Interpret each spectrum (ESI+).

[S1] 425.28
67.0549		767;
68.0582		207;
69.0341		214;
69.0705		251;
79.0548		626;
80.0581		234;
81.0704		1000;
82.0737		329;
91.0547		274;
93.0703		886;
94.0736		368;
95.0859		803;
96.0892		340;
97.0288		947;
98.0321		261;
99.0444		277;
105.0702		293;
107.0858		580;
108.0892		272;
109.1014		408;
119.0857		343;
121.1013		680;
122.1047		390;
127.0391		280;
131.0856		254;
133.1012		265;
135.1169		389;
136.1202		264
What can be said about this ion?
Fragments with one fitting formula: 131.0856 C10H11+, 127.0391 C6H7O3+, 119.0857 C9H11+, 109.1014 C8H13+, 107.0858 C8H11+, 105.0702 C8H9+, 99.0444 C5H7O2+, 97.0288 C5H5O2+, 95.0859 C7H11+, 93.0703 C7H9+, 91.0547 C7H7+, 81.0704 C6H9+, 79.0548 C6H7+, 69.0705 C5H9+, 69.0341 C4H5O+, 67.0549 C5H7+. Elutes at 5.5 min.

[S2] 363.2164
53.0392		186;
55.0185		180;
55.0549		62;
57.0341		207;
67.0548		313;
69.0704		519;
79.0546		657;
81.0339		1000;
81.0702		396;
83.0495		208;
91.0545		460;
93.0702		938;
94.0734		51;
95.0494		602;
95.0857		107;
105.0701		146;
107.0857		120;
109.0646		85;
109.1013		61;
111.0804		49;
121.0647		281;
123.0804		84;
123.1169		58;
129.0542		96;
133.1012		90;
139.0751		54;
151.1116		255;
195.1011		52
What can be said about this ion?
Fragments with one fitting formula: 123.1169 C9H15+, 109.1013 C8H13+, 107.0857 C8H11+, 105.0701 C8H9+, 95.0857 C7H11+, 95.0494 C6H7O+, 93.0702 C7H9+, 91.0545 C7H7+, 83.0495 C5H7O+, 81.0702 C6H9+, 81.0339 C5H5O+, 79.0546 C6H7+, 69.0704 C5H9+, 67.0548 C5H7+, 57.0341 C3H5O+, 55.0549 C4H7+, 55.0185 C3H3O+, 53.0392 C4H5+. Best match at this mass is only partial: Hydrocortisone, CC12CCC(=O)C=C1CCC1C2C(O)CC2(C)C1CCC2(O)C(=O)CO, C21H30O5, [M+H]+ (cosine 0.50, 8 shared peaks). Elutes at 5.5 min.

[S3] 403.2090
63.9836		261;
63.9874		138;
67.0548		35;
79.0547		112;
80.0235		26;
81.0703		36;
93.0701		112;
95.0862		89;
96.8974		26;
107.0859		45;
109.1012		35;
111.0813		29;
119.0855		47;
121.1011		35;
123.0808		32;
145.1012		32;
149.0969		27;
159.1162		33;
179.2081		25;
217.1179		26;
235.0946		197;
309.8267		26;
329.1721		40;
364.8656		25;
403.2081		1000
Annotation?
Fragments with one fitting formula: 149.0969 C10H13O+, 123.0808 C8H11O+, 119.0855 C9H11+, 111.0813 C7H11O+, 109.1012 C8H13+, 107.0859 C8H11+, 95.0862 C7H11+, 93.0701 C7H9+, 81.0703 C6H9+, 79.0547 C6H7+, 67.0548 C5H7+. Elutes at 5.5 min.

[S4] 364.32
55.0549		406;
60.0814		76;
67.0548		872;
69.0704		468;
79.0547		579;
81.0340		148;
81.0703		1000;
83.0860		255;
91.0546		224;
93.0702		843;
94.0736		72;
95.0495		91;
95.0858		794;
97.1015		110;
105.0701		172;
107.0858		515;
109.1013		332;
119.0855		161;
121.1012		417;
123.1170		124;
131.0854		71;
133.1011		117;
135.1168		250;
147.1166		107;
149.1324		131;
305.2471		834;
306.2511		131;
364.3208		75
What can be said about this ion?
Fragments with one fitting formula: 149.1324 C11H17+, 131.0854 C10H11+, 123.1170 C9H15+, 119.0855 C9H11+, 109.1013 C8H13+, 107.0858 C8H11+, 105.0701 C8H9+, 97.1015 C7H13+, 95.0858 C7H11+, 95.0495 C6H7O+, 93.0702 C7H9+, 91.0546 C7H7+, 83.0860 C6H11+, 81.0703 C6H9+, 81.0340 C5H5O+, 79.0547 C6H7+, 69.0704 C5H9+, 67.0548 C5H7+, 60.0814 C3H10N+, 55.0549 C4H7+. Elutes at 5.6 min.

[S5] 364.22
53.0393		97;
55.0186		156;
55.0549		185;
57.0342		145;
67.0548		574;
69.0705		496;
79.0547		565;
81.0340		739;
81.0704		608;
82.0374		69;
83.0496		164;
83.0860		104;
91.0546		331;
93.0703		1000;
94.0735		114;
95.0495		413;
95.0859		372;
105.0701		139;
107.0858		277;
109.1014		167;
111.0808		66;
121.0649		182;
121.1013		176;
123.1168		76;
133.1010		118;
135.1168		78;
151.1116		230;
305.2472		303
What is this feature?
Ion formula probably C21H31O5+. What was isolated is the M+1 isotope of that ion. Estimated probability 0.72. Elutes at 5.6 min.

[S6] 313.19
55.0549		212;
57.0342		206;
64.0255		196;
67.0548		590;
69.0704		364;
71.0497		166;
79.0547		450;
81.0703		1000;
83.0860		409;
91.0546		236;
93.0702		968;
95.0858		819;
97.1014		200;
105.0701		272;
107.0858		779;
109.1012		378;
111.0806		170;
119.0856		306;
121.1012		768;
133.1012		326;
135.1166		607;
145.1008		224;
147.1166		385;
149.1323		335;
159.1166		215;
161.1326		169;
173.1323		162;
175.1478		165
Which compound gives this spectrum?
Fragments with one fitting formula: 173.1323 C13H17+, 161.1326 C12H17+, 159.1166 C12H15+, 149.1323 C11H17+, 119.0856 C9H11+, 111.0806 C7H11O+, 109.1012 C8H13+, 107.0858 C8H11+, 105.0701 C8H9+, 97.1014 C7H13+, 95.0858 C7H11+, 93.0702 C7H9+, 91.0546 C7H7+, 83.0860 C6H11+, 81.0703 C6H9+, 79.0547 C6H7+, 71.0497 C4H7O+, 69.0704 C5H9+, 67.0548 C5H7+, 57.0342 C3H5O+, 55.0549 C4H7+. Elutes at 5.6 min.

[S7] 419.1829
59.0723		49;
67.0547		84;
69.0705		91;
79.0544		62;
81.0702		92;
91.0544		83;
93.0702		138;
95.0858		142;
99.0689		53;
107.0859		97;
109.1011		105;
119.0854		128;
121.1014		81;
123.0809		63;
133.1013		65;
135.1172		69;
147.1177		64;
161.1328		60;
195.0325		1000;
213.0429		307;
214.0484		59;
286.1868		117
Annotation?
Fragments with one fitting formula: 161.1328 C12H17+, 123.0809 C8H11O+, 119.0854 C9H11+, 109.1011 C8H13+, 107.0859 C8H11+, 95.0858 C7H11+, 93.0702 C7H9+, 91.0544 C7H7+, 81.0702 C6H9+, 79.0544 C6H7+, 69.0705 C5H9+, 67.0547 C5H7+. Elutes at 5.6 min.

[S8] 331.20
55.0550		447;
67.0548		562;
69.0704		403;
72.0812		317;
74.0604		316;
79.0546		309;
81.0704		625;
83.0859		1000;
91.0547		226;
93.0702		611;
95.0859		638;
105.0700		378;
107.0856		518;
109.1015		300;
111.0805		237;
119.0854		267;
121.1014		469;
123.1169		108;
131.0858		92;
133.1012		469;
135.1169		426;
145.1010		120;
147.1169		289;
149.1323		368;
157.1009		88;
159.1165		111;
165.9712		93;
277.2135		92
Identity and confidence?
Fragments with one fitting formula: 159.1165 C12H15+, 157.1009 C12H13+, 149.1323 C11H17+, 131.0858 C10H11+, 123.1169 C9H15+, 119.0854 C9H11+, 111.0805 C7H11O+, 109.1015 C8H13+, 107.0856 C8H11+, 105.0700 C8H9+, 95.0859 C7H11+, 93.0702 C7H9+, 91.0547 C7H7+, 83.0859 C6H11+, 81.0704 C6H9+, 79.0546 C6H7+, 74.0604 C3H8NO+, 72.0812 C4H10N+, 69.0704 C5H9+, 67.0548 C5H7+, 55.0550 C4H7+. Elutes at 5.7 min.

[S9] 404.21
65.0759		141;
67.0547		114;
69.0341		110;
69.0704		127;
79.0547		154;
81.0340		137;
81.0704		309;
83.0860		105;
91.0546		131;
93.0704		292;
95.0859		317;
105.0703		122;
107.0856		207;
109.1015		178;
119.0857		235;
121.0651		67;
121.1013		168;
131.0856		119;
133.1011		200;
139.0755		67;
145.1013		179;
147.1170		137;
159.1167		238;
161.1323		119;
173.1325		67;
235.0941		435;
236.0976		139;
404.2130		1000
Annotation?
Fragments with one fitting formula: 173.1325 C13H17+, 161.1323 C12H17+, 159.1167 C12H15+, 131.0856 C10H11+, 121.0651 C8H9O+, 119.0857 C9H11+, 109.1015 C8H13+, 107.0856 C8H11+, 105.0703 C8H9+, 95.0859 C7H11+, 93.0704 C7H9+, 91.0546 C7H7+, 83.0860 C6H11+, 81.0704 C6H9+, 81.0340 C5H5O+, 79.0547 C6H7+, 69.0704 C5H9+, 69.0341 C4H5O+, 67.0547 C5H7+. Elutes at 5.7 min.

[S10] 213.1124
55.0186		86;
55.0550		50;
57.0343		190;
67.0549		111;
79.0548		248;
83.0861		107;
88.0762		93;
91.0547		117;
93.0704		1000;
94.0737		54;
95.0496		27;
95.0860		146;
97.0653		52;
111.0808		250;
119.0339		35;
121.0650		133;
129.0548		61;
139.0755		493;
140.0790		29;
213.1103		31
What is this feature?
Fragments with one fitting formula: 129.0548 C6H9O3+, 121.0650 C8H9O+, 111.0808 C7H11O+, 97.0653 C6H9O+, 95.0860 C7H11+, 93.0704 C7H9+, 91.0547 C7H7+, 88.0762 C4H10NO+, 83.0861 C6H11+, 79.0548 C6H7+, 67.0549 C5H7+, 57.0343 C3H5O+, 55.0550 C4H7+, 55.0186 C3H3O+. Elutes at 5.7 min.

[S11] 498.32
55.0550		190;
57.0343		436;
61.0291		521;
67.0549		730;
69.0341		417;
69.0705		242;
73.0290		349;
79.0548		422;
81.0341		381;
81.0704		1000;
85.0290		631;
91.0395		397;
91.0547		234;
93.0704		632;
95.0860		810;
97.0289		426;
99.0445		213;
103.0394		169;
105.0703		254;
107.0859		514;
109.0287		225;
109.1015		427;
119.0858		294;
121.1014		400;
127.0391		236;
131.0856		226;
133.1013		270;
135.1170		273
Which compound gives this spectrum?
Fragments with one fitting formula: 131.0856 C10H11+, 127.0391 C6H7O3+, 119.0858 C9H11+, 109.1015 C8H13+, 109.0287 C6H5O2+, 107.0859 C8H11+, 105.0703 C8H9+, 103.0394 C4H7O3+, 99.0445 C5H7O2+, 97.0289 C5H5O2+, 95.0860 C7H11+, 93.0704 C7H9+, 91.0547 C7H7+, 91.0395 C3H7O3+, 85.0290 C4H5O2+, 81.0704 C6H9+, 81.0341 C5H5O+, 79.0548 C6H7+, 73.0290 C3H5O2+, 69.0705 C5H9+, 69.0341 C4H5O+, 67.0549 C5H7+, 61.0291 C2H5O2+, 57.0343 C3H5O+, 55.0550 C4H7+. Elutes at 5.7 min.

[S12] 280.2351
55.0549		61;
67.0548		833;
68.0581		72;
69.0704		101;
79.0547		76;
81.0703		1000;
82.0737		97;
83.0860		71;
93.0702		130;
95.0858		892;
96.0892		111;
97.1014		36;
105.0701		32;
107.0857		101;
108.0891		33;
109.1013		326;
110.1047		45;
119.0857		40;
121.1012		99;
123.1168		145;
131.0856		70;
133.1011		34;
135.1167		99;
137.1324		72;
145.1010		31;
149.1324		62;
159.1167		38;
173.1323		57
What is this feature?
Ion formula C18H31O2+; adduct and structure open. Class: Fatty Acyls. What was isolated is the M+1 isotope of that ion. Estimated probability 0.98. Elutes at 5.8 min.

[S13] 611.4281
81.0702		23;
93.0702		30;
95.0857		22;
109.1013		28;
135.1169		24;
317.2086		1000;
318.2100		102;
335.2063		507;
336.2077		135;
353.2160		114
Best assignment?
Not annotated. Elutes at 5.8 min.

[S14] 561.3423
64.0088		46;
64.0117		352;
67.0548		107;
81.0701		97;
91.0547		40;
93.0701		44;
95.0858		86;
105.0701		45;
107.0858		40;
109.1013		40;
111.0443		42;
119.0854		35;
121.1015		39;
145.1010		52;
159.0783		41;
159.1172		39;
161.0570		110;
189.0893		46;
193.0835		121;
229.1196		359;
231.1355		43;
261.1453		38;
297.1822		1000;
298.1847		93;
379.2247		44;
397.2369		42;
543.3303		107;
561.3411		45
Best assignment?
Fragments with one fitting formula: 95.0858 C7H11+, 81.0701 C6H9+, 67.0548 C5H7+. Elutes at 5.9 min.

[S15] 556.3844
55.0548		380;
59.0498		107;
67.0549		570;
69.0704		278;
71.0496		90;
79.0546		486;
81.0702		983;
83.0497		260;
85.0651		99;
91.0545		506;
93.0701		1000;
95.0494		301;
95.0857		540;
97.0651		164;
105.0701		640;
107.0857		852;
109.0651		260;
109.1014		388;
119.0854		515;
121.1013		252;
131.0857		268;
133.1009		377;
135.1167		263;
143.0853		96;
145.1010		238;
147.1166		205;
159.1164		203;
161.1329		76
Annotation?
Fragments with one fitting formula: 161.1329 C12H17+, 143.0853 C11H11+, 131.0857 C10H11+, 119.0854 C9H11+, 109.1014 C8H13+, 109.0651 C7H9O+, 107.0857 C8H11+, 105.0701 C8H9+, 97.0651 C6H9O+, 95.0857 C7H11+, 95.0494 C6H7O+, 93.0701 C7H9+, 91.0545 C7H7+, 85.0651 C5H9O+, 83.0497 C5H7O+, 81.0702 C6H9+, 79.0546 C6H7+, 71.0496 C4H7O+, 69.0704 C5H9+, 67.0549 C5H7+, 59.0498 C3H7O+, 55.0548 C4H7+. Elutes at 5.9 min.

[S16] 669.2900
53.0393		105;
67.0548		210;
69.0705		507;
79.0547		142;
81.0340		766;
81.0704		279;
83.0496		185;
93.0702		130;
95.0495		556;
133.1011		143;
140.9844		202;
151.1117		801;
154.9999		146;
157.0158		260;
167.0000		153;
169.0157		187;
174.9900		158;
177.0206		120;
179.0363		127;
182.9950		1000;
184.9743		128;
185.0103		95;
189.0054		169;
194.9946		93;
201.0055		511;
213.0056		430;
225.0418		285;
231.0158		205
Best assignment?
Fragments with one fitting formula: 95.0495 C6H7O+, 93.0702 C7H9+, 83.0496 C5H7O+, 81.0704 C6H9+, 81.0340 C5H5O+, 79.0547 C6H7+, 69.0705 C5H9+, 67.0548 C5H7+, 53.0393 C4H5+. Elutes at 5.9 min.

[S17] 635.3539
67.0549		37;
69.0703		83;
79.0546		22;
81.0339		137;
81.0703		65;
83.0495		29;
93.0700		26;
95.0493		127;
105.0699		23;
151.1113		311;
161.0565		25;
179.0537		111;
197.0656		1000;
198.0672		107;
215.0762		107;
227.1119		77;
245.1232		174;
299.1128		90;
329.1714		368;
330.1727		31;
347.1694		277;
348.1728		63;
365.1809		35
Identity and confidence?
Fragments with one fitting formula: 95.0493 C6H7O+, 81.0703 C6H9+, 81.0339 C5H5O+, 69.0703 C5H9+. Elutes at 5.9 min.

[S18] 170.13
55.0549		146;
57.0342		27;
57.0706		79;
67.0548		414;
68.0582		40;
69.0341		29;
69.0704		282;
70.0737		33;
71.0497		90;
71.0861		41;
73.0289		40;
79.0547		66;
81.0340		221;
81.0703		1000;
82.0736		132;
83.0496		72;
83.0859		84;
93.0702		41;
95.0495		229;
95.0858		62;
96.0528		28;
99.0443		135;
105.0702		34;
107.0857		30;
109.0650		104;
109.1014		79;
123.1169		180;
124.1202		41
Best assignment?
Fragments with one fitting formula: 123.1169 C9H15+, 109.1014 C8H13+, 109.0650 C7H9O+, 99.0443 C5H7O2+, 95.0858 C7H11+, 95.0495 C6H7O+, 83.0859 C6H11+, 83.0496 C5H7O+, 81.0703 C6H9+, 81.0340 C5H5O+, 79.0547 C6H7+, 71.0497 C4H7O+, 69.0704 C5H9+, 67.0548 C5H7+, 57.0706 C4H9+, 55.0549 C4H7+. Elutes at 6.0 min.

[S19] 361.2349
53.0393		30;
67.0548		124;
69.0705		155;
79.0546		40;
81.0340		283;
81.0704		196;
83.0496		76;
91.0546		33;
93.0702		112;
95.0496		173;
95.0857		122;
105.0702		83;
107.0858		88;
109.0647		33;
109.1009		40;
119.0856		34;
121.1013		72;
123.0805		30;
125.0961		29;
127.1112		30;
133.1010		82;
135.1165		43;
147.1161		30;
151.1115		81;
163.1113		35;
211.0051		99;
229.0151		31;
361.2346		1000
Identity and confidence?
Fragments with one fitting formula: 125.0961 C8H13O+, 123.0805 C8H11O+, 119.0856 C9H11+, 109.1009 C8H13+, 107.0858 C8H11+, 105.0702 C8H9+, 95.0857 C7H11+, 95.0496 C6H7O+, 93.0702 C7H9+, 91.0546 C7H7+, 83.0496 C5H7O+, 81.0704 C6H9+, 81.0340 C5H5O+, 79.0546 C6H7+, 69.0705 C5H9+, 67.0548 C5H7+, 53.0393 C4H5+. Elutes at 6.0 min.

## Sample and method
Species: Euphorbiaceae
MS platform: Q-Exactive Plus
Study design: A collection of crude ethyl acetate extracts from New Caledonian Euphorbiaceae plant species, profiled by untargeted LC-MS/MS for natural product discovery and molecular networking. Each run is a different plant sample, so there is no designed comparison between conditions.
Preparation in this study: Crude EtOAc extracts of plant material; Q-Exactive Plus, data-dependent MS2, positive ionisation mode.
Sample metadata: method: Q-Exactive Plus, ddMS2, positive mode; material: plant crude extract; extract: ethyl acetate; setting: New Caledonia
Dataset: New Caledonian Euphorbiaceae part1
